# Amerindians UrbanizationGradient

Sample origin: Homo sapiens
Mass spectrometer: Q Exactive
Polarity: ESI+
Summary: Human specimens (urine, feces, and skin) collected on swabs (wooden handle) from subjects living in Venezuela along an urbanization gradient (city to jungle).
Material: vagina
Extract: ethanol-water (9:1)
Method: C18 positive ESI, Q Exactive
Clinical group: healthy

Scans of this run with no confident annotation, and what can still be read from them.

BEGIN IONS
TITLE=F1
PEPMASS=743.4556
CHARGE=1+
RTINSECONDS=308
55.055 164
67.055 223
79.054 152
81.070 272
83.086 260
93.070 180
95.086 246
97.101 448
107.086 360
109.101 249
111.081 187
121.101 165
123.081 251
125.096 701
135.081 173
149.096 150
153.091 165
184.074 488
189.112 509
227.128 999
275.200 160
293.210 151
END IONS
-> Low-mass fragments fit 109.101 C8H13+, 107.086 C8H11+, 97.101 C7H13+, 95.086 C7H11+, 93.070 C7H9+, 83.086 C6H11+, 81.070 C6H9+, 79.054 C6H7+, 67.055 C5H7+, 55.055 C4H7+. Tentative formulas, best first: C39H67O13+, score 0.44. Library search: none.

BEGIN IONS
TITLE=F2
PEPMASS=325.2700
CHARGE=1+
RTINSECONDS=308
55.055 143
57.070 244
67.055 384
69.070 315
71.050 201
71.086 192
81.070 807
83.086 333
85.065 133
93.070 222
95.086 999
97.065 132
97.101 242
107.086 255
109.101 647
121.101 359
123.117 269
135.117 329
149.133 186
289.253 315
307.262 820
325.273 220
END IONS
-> Low-mass fragments fit 123.117 C9H15+, 109.101 C8H13+, 107.086 C8H11+, 97.101 C7H13+, 95.086 C7H11+, 93.070 C7H9+, 85.065 C5H9O+, 83.086 C6H11+, 81.070 C6H9+, 71.086 C5H11+, 71.050 C4H7O+, 69.070 C5H9+, 67.055 C5H7+, 57.070 C4H9+, 55.055 C4H7+. Formula: undetermined. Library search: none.

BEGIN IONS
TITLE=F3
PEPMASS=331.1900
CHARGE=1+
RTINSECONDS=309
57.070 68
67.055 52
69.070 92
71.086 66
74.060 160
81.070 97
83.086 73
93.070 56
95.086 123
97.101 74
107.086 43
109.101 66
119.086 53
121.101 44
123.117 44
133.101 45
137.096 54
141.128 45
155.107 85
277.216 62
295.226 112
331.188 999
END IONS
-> Low-mass fragments fit 123.117 C9H15+, 119.086 C9H11+, 109.101 C8H13+, 107.086 C8H11+, 97.101 C7H13+, 95.086 C7H11+, 93.070 C7H9+, 83.086 C6H11+, 81.070 C6H9+, 74.060 C3H8NO+, 71.086 C5H11+, 69.070 C5H9+, 67.055 C5H7+, 57.070 C4H9+. Formula: undetermined. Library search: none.

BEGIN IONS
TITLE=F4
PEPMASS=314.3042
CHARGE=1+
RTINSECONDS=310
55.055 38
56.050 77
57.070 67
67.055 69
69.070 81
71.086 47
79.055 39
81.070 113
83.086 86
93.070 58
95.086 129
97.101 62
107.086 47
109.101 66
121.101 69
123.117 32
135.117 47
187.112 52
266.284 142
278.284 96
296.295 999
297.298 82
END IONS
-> Probably SPB 19:1;O2, C19H39NO2, as [M+H]+.
Peak formulas, by exact mass: 296.295 C19H38NO+ (H2O lost); 278.284 C19H36N+ (2 H2O lost); 266.284 C18H36N+ (CH4O2 lost); 135.117 C10H15+; 109.101 C8H13+; 107.086 C8H11+; 97.101 C7H13+; 95.086 C7H11+; 93.070 C7H9+; 83.086 C6H11+; 81.070 C6H9+; 71.086 C5H11+; 69.070 C5H9+; 67.055 C5H7+; 57.070 C4H9+; 56.050 C3H6N+

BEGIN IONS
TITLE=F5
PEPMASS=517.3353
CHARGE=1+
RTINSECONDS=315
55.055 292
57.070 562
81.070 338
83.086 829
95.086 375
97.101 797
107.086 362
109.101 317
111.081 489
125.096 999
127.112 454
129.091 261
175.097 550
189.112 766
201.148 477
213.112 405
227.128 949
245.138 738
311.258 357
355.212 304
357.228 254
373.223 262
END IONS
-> Tentative composition C27H49O9+.
Peak formulas, by exact mass: 373.223 C19H33O7+; 357.228 C19H33O6+; 355.212 C19H31O6+; 311.258 C19H35O3+; 245.138 C12H21O5+; 227.128 C12H19O4+; 213.112 C11H17O4+; 201.148 C11H21O3+; 189.112 C9H17O4+; 175.097 C8H15O4+; 129.091 C7H13O2+; 127.112 C8H15O+; 111.081 C7H11O+; 109.101 C8H13+; 107.086 C8H11+; 97.101 C7H13+; 95.086 C7H11+; 83.086 C6H11+; 81.070 C6H9+; 57.070 C4H9+; 55.055 C4H7+

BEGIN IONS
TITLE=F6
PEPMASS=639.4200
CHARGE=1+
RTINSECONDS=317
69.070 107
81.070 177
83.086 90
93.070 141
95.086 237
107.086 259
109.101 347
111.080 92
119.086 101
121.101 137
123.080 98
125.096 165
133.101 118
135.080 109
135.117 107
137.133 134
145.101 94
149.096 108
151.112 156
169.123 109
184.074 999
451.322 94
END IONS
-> Low-mass fragments fit 151.112 C10H15O+, 149.096 C10H13O+, 145.101 C11H13+, 137.133 C10H17+, 135.117 C10H15+, 119.086 C9H11+, 109.101 C8H13+, 107.086 C8H11+, 95.086 C7H11+, 93.070 C7H9+, 83.086 C6H11+, 81.070 C6H9+, 69.070 C5H9+. Formula: undetermined. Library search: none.

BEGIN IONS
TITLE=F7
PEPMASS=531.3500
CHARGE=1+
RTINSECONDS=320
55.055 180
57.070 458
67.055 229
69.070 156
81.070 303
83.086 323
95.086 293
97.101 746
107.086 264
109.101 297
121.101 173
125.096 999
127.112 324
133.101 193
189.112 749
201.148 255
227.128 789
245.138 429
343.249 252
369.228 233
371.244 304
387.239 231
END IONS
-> Tentative composition C28H51O9+.
Peak formulas, by exact mass: 387.239 C20H35O7+; 371.244 C20H35O6+; 369.228 C20H33O6+; 343.249 C19H35O5+; 245.138 C12H21O5+; 227.128 C12H19O4+; 201.148 C11H21O3+; 189.112 C9H17O4+; 127.112 C8H15O+; 109.101 C8H13+; 107.086 C8H11+; 97.101 C7H13+; 95.086 C7H11+; 83.086 C6H11+; 81.070 C6H9+; 69.070 C5H9+; 67.055 C5H7+; 57.070 C4H9+; 55.055 C4H7+

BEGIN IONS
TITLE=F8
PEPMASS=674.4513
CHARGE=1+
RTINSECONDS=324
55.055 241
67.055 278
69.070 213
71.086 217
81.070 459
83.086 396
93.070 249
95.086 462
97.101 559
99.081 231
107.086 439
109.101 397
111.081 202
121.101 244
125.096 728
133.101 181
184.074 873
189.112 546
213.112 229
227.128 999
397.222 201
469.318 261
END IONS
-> Low-mass fragments fit 109.101 C8H13+, 107.086 C8H11+, 99.081 C6H11O+, 97.101 C7H13+, 95.086 C7H11+, 93.070 C7H9+, 83.086 C6H11+, 81.070 C6H9+, 71.086 C5H11+, 69.070 C5H9+, 67.055 C5H7+, 55.055 C4H7+. Tentative formulas, best first: C39H65NO6P+, score 0.12. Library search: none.

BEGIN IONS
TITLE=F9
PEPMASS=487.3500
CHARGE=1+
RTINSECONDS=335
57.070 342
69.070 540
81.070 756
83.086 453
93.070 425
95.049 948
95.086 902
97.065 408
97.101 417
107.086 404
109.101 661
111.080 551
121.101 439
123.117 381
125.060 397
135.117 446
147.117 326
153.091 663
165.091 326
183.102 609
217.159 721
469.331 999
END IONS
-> Low-mass fragments fit 147.117 C11H15+, 135.117 C10H15+, 123.117 C9H15+, 109.101 C8H13+, 107.086 C8H11+, 97.101 C7H13+, 95.086 C7H11+, 93.070 C7H9+, 83.086 C6H11+, 81.070 C6H9+, 69.070 C5H9+, 57.070 C4H9+. Formula: undetermined. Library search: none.

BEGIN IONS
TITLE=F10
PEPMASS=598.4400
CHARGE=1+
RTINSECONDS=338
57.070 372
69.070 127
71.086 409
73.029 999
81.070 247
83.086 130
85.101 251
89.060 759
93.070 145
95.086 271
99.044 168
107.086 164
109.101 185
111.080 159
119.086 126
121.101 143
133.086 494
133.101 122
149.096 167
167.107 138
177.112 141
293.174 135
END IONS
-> Low-mass fragments fit 119.086 C9H11+, 109.101 C8H13+, 107.086 C8H11+, 95.086 C7H11+, 93.070 C7H9+, 89.060 C4H9O2+, 85.101 C6H13+, 83.086 C6H11+, 81.070 C6H9+, 73.029 C3H5O2+, 71.086 C5H11+, 69.070 C5H9+, 57.070 C4H9+. Formula: undetermined. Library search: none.

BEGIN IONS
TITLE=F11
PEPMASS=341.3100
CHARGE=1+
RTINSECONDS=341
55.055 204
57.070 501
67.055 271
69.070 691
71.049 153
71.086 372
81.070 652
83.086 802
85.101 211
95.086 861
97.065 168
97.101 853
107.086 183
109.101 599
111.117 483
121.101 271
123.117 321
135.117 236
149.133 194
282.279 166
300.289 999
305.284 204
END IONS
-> Low-mass fragments fit 135.117 C10H15+, 123.117 C9H15+, 111.117 C8H15+, 109.101 C8H13+, 107.086 C8H11+, 97.101 C7H13+, 95.086 C7H11+, 85.101 C6H13+, 83.086 C6H11+, 81.070 C6H9+, 71.086 C5H11+, 71.049 C4H7O+, 69.070 C5H9+, 67.055 C5H7+, 57.070 C4H9+, 55.055 C4H7+. Formula: undetermined. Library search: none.

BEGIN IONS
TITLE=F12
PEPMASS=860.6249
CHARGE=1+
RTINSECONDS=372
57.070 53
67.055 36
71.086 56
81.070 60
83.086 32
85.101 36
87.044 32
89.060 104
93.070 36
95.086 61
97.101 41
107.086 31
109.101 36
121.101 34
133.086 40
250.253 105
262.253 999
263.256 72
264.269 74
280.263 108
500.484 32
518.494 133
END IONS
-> Low-mass fragments fit 95.086 C7H11+, 89.060 C4H9O2+, 81.070 C6H9+, 71.086 C5H11+, 57.070 C4H9+. Formula: undetermined. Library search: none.

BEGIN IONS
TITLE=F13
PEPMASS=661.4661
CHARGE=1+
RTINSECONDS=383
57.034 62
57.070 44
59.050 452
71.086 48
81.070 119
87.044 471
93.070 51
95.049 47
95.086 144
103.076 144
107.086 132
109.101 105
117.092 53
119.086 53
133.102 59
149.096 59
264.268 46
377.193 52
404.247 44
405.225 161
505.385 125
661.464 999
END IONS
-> Likely formula C37H66O8 ([M+Na]+, ion C37H66NaO8+). This ion alone may not settle the call.
Peak formulas, by exact mass: 661.464 precursor; 505.385 C29H54NaO5+; 405.225 C21H34NaO6+; 377.193 C19H30NaO6+; 149.096 C10H13O+; 119.086 C9H11+; 117.092 C6H13O2+; 109.101 C8H13+; 107.086 C8H11+; 103.076 C5H11O2+; 95.086 C7H11+; 95.049 C6H7O+; 93.070 C7H9+; 87.044 C4H7O2+; 81.070 C6H9+; 71.086 C5H11+; 59.050 C3H7O+; 57.070 C4H9+; 57.034 C3H5O+

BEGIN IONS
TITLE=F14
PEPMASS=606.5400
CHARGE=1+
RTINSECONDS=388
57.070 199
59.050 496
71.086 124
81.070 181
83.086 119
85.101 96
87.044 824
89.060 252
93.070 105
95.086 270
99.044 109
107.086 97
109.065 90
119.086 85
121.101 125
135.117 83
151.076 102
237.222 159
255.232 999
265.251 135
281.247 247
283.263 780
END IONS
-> Low-mass fragments fit 135.117 C10H15+, 119.086 C9H11+, 107.086 C8H11+, 95.086 C7H11+, 93.070 C7H9+, 89.060 C4H9O2+, 87.044 C4H7O2+, 85.101 C6H13+, 83.086 C6H11+, 81.070 C6H9+, 71.086 C5H11+, 59.050 C3H7O+, 57.070 C4H9+. Formula: undetermined. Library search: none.

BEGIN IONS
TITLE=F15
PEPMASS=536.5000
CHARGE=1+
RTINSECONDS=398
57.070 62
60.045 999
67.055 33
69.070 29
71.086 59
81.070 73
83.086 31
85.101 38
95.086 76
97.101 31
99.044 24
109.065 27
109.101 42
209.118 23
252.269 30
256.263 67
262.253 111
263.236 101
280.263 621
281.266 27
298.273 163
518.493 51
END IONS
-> Composition C34H66NO3+; not identified further.
Peak formulas, by exact mass: 518.493 C34H64NO2+ (H2O lost); 298.273 C18H36NO2+; 280.263 C18H34NO+; 263.236 C18H31O+; 262.253 C18H32N+; 256.263 C16H34NO+; 109.101 C8H13+; 95.086 C7H11+; 81.070 C6H9+; 71.086 C5H11+; 60.045 C2H6NO+; 57.070 C4H9+

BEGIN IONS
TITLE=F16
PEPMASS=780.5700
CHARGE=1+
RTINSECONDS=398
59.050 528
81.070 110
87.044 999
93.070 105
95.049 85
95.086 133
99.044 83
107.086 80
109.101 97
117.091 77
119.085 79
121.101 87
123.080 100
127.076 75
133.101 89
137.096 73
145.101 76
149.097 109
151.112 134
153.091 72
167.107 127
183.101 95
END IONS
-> Low-mass fragments fit 151.112 C10H15O+, 149.097 C10H13O+, 145.101 C11H13+, 137.096 C9H13O+, 119.085 C9H11+, 117.091 C6H13O2+, 109.101 C8H13+, 107.086 C8H11+, 95.086 C7H11+, 93.070 C7H9+, 87.044 C4H7O2+, 81.070 C6H9+, 59.050 C3H7O+. Formula: undetermined. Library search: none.

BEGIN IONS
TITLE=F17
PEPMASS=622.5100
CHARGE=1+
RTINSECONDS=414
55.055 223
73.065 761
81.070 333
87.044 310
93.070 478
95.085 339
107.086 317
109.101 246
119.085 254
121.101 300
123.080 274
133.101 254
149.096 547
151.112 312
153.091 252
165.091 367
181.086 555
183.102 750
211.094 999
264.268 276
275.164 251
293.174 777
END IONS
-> Low-mass fragments fit 151.112 C10H15O+, 149.096 C10H13O+, 119.085 C9H11+, 109.101 C8H13+, 107.086 C8H11+, 95.085 C7H11+, 93.070 C7H9+, 87.044 C4H7O2+, 81.070 C6H9+, 73.065 C4H9O+, 55.055 C4H7+. Formula: undetermined. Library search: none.

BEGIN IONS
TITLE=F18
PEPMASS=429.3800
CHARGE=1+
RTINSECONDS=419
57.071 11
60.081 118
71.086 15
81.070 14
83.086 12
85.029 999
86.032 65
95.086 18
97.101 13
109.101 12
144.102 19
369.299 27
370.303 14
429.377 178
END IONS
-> Low-mass fragments fit 85.029 C4H5O2+, 60.081 C3H10N+. Tentative formulas, best first: C23H49N4O3+, score 0.09. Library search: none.

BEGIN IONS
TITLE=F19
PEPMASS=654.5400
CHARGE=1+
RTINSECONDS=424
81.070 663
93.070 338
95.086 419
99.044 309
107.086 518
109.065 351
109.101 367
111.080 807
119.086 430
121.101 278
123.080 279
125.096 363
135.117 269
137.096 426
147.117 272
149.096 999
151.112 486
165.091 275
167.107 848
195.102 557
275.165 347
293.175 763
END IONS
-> Tentative composition C37H72N3O6+. This ion alone may not settle the call.
Peak formulas, by exact mass: 293.175 C17H25O4+; 275.165 C17H23O3+; 195.102 C11H15O3+; 167.107 C10H15O2+; 165.091 C10H13O2+; 151.112 C10H15O+; 149.096 C10H13O+; 147.117 C11H15+; 137.096 C9H13O+; 135.117 C10H15+; 119.086 C9H11+; 111.080 C7H11O+; 109.101 C8H13+; 109.065 C7H9O+; 107.086 C8H11+; 99.044 C5H7O2+; 95.086 C7H11+; 93.070 C7H9+; 81.070 C6H9+

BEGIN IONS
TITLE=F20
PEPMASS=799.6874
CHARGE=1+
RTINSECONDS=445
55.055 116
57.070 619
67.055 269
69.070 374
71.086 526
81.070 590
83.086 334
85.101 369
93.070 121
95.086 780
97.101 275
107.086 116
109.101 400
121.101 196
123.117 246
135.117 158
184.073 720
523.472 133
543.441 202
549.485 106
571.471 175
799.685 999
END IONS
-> Low-mass fragments fit 135.117 C10H15+, 123.117 C9H15+, 109.101 C8H13+, 107.086 C8H11+, 97.101 C7H13+, 95.086 C7H11+, 93.070 C7H9+, 85.101 C6H13+, 83.086 C6H11+, 81.070 C6H9+, 71.086 C5H11+, 69.070 C5H9+, 67.055 C5H7+, 57.070 C4H9+, 55.055 C4H7+. Formula: undetermined. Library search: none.

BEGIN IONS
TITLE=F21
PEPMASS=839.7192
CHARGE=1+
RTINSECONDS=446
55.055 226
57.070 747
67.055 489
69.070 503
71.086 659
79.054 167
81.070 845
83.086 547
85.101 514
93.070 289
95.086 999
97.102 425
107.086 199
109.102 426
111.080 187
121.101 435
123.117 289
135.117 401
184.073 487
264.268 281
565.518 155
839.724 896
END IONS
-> Low-mass fragments fit 135.117 C10H15+, 123.117 C9H15+, 109.102 C8H13+, 107.086 C8H11+, 97.102 C7H13+, 95.086 C7H11+, 93.070 C7H9+, 85.101 C6H13+, 83.086 C6H11+, 81.070 C6H9+, 79.054 C6H7+, 71.086 C5H11+, 69.070 C5H9+, 67.055 C5H7+, 57.070 C4H9+, 55.055 C4H7+. Formula: undetermined. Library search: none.

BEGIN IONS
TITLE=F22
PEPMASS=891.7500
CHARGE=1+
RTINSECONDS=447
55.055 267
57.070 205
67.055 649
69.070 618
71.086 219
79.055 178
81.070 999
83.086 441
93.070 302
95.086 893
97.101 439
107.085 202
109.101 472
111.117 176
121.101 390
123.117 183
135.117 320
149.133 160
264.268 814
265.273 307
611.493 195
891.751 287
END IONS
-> Low-mass fragments fit 149.133 C11H17+, 135.117 C10H15+, 123.117 C9H15+, 111.117 C8H15+, 109.101 C8H13+, 107.085 C8H11+, 97.101 C7H13+, 95.086 C7H11+, 93.070 C7H9+, 83.086 C6H11+, 81.070 C6H9+, 79.055 C6H7+, 71.086 C5H11+, 69.070 C5H9+, 67.055 C5H7+, 57.070 C4H9+, 55.055 C4H7+. Formula: undetermined. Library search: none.
